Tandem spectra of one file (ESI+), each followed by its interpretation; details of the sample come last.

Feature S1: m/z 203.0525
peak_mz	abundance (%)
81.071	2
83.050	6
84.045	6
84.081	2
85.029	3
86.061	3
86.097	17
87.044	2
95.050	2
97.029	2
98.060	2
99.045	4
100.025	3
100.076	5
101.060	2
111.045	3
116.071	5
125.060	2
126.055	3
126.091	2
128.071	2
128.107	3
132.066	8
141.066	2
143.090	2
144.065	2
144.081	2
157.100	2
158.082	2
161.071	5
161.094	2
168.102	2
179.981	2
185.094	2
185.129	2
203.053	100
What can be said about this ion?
Fragments with one fitting formula: 101.060 C5H9O2+, 98.060 C5H8NO+, 87.044 C4H7O2+. No formula scored well. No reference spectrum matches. Observed at 0.6 min.

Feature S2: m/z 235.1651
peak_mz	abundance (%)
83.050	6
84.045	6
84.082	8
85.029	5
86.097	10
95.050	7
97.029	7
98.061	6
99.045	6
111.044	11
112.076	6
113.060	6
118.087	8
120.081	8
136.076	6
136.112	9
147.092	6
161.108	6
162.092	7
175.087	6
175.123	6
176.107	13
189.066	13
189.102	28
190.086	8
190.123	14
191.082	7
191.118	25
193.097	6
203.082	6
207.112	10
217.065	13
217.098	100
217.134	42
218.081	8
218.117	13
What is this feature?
Fragments with one fitting formula: 118.087 C5H12NO2+, 86.097 C5H12N+, 84.082 C5H10N+. No formula scored well. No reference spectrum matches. Observed at 0.6 min.

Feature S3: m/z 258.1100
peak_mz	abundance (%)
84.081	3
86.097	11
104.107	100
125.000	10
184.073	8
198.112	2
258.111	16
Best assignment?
Tentative formulas, best first: C8H21NO6P+ (score 0.68, explains 72%); C10H21KNO4+ (score 0.14, explains 72%). If C8H21NO6P+: assigned ions: 184.073 C5H15NO4P+, 125.000 C2H6O4P+, 104.107 C5H14NO+, 86.097 C5H12N+. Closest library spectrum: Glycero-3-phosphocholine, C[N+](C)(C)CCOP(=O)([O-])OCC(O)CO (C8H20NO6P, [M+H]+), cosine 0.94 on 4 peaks; too weak to name it. Observed at 0.6 min.

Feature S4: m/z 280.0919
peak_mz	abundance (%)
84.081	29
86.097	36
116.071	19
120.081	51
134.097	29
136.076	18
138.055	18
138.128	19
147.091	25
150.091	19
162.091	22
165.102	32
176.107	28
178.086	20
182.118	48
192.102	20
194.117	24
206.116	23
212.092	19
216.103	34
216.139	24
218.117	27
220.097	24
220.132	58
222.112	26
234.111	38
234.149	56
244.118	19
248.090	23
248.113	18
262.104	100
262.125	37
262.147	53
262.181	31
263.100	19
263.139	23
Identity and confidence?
Composition C8H20NNaO6P+; not identified further. This ion alone may not settle the call. Observed at 0.6 min.

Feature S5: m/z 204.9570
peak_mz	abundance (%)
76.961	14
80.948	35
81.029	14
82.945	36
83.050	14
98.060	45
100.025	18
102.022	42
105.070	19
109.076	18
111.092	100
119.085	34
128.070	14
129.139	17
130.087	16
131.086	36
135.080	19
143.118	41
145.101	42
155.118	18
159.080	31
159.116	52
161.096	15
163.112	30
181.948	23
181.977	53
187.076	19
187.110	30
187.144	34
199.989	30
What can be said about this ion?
Likely inorganic or metal-containing ion. This scan alone may not settle the call. Observed at 0.6 min.

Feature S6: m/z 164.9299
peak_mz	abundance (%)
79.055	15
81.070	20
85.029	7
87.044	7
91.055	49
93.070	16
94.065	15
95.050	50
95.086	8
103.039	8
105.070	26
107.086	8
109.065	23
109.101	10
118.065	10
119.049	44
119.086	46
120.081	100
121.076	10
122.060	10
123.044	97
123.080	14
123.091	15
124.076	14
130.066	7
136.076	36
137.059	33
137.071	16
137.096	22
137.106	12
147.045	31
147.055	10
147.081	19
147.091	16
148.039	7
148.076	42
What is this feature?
No formula scored well. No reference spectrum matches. Observed at 0.6 min.

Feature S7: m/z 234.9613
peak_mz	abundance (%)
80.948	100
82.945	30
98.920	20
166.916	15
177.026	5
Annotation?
Likely inorganic or metal-containing ion. Observed at 0.6 min.

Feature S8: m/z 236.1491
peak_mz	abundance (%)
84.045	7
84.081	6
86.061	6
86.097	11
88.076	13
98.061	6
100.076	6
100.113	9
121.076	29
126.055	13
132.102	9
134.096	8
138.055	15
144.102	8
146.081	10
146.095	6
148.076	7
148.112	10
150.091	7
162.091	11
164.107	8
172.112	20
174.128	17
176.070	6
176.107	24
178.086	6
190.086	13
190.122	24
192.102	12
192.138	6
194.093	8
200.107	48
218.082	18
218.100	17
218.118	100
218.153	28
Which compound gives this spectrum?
Fragments with one fitting formula: 146.081 C6H12NO3+, 144.102 C7H14NO2+, 132.102 C6H14NO2+, 121.076 C7H9N2+, 100.113 C6H14N+, 100.076 C5H10NO+, 88.076 C4H10NO+, 86.097 C5H12N+, 86.061 C4H8NO+, 84.081 C5H10N+. No formula scored well. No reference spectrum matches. Observed at 0.6 min.

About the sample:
Source given for the study: environmental samples
Acquired on: Q Exactive
Study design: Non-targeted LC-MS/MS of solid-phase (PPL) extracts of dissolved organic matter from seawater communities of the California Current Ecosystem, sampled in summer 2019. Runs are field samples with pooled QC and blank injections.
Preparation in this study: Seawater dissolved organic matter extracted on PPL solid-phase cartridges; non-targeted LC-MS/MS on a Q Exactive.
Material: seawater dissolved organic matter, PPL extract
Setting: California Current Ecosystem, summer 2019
Extract: PPL solid-phase extraction
Data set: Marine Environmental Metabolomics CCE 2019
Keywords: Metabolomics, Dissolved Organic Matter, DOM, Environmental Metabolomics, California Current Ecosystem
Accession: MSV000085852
